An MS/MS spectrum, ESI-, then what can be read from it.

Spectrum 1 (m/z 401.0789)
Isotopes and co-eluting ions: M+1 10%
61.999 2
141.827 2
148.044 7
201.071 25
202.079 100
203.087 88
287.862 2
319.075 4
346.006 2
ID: Candidate ion formulas, none certain: C12H22N2O9PS-, score 0.12. Retention 165 s. Collision energy 40.

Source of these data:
Instrument: Thermo Orbitrap Exploris 120
Run type: pooled QC
Sample metadata: material: Tumor cells; chromatography: HILIC; Atlantis Premier BEH Z-HILIC Column (2.1 × 100 mm, 1.7 μm)
Dataset: Metabolic Flux Analysis of Glycolysis and the Pentose Phosphate Pathway Using U-¹³C-Glucose Stable Isotope Tracing in Wild-type and sgTIGAR HT-29 Cl.16E Cells
